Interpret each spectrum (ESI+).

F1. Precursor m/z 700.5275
strong (>30%): 184.0735 [C5H15NO4P+]
medium (5-30%): 639.4237 550.0438 479.3015 380.9054 368.3968 337.2737 [C21H37O3+] 266.2849 [C18H36N+] 109.1012 [C8H13+] 95.0856 [C7H11+] 83.0856 [C6H11+] 81.0701 [C6H9+] 69.0702 [C5H9+] 67.0546 [C5H7+]
Assignment: Ion formula probably C39H75NO7P+. Class: Glycerophospholipids. Estimated probability 0.81. Elutes at 5.9 min.

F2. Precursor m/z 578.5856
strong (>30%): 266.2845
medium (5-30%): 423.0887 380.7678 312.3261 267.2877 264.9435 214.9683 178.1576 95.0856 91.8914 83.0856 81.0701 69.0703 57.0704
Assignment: Low-mass fragments fit 95.0856 C7H11+, 83.0856 C6H11+, 81.0701 C6H9+, 69.0703 C5H9+, 57.0704 C4H9+. Elutes at 7.3 min.

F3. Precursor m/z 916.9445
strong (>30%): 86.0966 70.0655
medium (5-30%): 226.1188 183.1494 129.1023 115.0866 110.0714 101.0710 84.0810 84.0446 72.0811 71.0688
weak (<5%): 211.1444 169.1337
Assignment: Low-mass fragments fit 129.1023 C6H13N2O+, 115.0866 C5H11N2O+, 110.0714 C5H8N3+, 101.0710 C4H9N2O+, 86.0966 C5H12N+, 84.0810 C5H10N+, 84.0446 C4H6NO+, 72.0811 C4H10N+, 70.0655 C4H8N+. Elutes at 4.1 min.

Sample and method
Sample origin: Homo sapiens
Instrument: Q Exactive
Material: human milk
